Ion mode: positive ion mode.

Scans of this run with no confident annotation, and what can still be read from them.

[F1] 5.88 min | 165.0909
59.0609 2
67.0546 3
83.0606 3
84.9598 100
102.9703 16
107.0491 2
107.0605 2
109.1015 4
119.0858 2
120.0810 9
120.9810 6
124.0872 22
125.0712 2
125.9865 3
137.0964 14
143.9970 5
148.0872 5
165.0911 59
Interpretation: The ion is C10H13O2+. May be an in-source fragment. Much of the strong signal is not assigned to this ion.

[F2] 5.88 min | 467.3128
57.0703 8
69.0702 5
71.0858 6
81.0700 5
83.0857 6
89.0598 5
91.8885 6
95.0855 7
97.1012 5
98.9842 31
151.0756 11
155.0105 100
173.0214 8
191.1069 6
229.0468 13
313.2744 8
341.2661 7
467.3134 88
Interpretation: Tentatively the lipid LPA 20:0 (C23H47O7P, [M+H]+). Estimated probability 0.56.
Annotated peaks: 57.0703 = C4H9+; 69.0702 = C5H9+; 71.0858 = C5H11+; 81.0700 = C6H9+; 83.0857 = C6H11+; 89.0598 = C4H9O2+; 95.0855 = C7H11+; 97.1012 = C7H13+; 98.9842 = H4O4P+; 151.0756 = C9H11O2+; 155.0105 = C3H8O5P+; 173.0214 = C3H10O6P+; 191.1069 = C12H15O2+; 229.0468 = C6H14O7P+; 313.2744 = C19H37O3+; 467.3134 = C23H48O7P+ precursor

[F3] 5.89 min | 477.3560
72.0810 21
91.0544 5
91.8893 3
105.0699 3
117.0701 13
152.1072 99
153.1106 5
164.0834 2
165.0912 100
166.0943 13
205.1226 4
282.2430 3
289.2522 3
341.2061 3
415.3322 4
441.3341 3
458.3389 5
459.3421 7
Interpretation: Best ion formula, uncertain: C29H49O5+. A better scan would help confirm this. Much of the strong signal is not assigned to this ion.

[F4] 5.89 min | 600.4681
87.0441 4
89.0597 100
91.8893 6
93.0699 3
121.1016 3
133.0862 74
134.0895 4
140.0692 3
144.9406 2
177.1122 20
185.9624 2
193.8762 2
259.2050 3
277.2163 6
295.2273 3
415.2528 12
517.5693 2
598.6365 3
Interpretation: [M+NH4]+ of C30H62O10; probably Polidocanol, CCCCCCCCCCCCOCCOCCOCCOCCOCCOCCOCCOCCOCCO or a near isomer. Likely class: Organooxygen compounds. Estimated probability 0.85.
Annotated peaks: 87.0441 = C4H7O2+; 89.0597 = C4H9O2+; 133.0862 = C6H13O3+; 177.1122 = C8H17O4+; 277.2163 = C18H29O2+
Candidates for C30H62O10 [M+NH4]+, with the chance of each: 85% Polidocanol, CCCCCCCCCCCCOCCOCCOCCOCCOCCOCCOCCOCCOCCO; 15% something else

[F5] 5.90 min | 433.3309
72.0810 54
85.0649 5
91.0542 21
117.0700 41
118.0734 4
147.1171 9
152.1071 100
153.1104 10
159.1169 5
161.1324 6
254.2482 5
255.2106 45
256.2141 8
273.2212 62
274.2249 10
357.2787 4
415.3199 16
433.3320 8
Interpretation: Ion C27H45O4+, likely [M+H]+ of C27H44O4; structure open. Estimated probability 0.74.
Annotated peaks: 85.0649 = C5H9O+; 91.0542 = C7H7+; 117.0700 = C9H9+; 147.1171 = C11H15+; 159.1169 = C12H15+; 161.1324 = C12H17+; 255.2106 = C19H27+; 273.2212 = C19H29O+; 357.2787 = C24H37O2+ (C3H8O2 lost); 415.3199 = C27H43O3+ (H2O lost); 433.3320 = C27H45O4+ precursor

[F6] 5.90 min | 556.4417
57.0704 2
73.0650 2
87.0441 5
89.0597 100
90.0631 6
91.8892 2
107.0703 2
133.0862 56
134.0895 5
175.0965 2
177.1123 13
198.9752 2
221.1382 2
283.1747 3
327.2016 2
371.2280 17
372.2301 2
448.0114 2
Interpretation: [M+NH4]+ of C28H58O9; probably Octaethylene glycol monododecyl ether, CCCCCCCCCCCCOCCOCCOCCOCCOCCOCCOCCOCCO or a near isomer. Estimated probability 0.73.
Annotated peaks: 87.0441 = C4H7O2+; 89.0597 = C4H9O2+; 133.0862 = C6H13O3+; 177.1123 = C8H17O4+; 371.2280 = C16H35O9+
Candidates for C28H58O9 [M+NH4]+, with the chance of each: 73% Octaethylene glycol monododecyl ether, CCCCCCCCCCCCOCCOCCOCCOCCOCCOCCOCCOCCO; 27% something else

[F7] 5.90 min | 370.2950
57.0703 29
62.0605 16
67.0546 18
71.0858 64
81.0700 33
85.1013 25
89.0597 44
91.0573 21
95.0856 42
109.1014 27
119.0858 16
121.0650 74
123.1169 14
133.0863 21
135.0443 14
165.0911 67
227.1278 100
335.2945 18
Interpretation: The ion is C21H40NO4+. A better scan would help confirm this. Estimated probability 0.98.
Annotated peaks: 57.0703 = C4H9+; 67.0546 = C5H7+; 71.0858 = C5H11+; 81.0700 = C6H9+; 85.1013 = C6H13+; 95.0856 = C7H11+; 109.1014 = C8H13+; 119.0858 = C9H11+; 121.0650 = C8H9O+; 123.1169 = C9H15+; 135.0443 = C8H7O2+; 165.0911 = C10H13O2+; 227.1278 = C12H19O4+

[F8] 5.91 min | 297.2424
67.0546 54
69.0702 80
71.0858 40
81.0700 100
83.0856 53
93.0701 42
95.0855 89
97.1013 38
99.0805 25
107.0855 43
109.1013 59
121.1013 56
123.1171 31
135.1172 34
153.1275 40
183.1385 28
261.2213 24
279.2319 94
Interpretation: Probably FA 18:2;O, C18H32O3, as [M+H]+. Estimated probability 0.78.
Annotated peaks: 67.0546 = C5H7+; 69.0702 = C5H9+; 71.0858 = C5H11+; 81.0700 = C6H9+; 83.0856 = C6H11+; 93.0701 = C7H9+; 95.0855 = C7H11+; 97.1013 = C7H13+; 99.0805 = C6H11O+; 107.0855 = C8H11+; 109.1013 = C8H13+; 121.1013 = C9H13+; 123.1171 = C9H15+; 135.1172 = C10H15+; 153.1275 = C10H17O+; 183.1385 = C11H19O2+; 261.2213 = C18H29O+ (2 H2O lost); 279.2319 = C18H31O2+ (H2O lost)
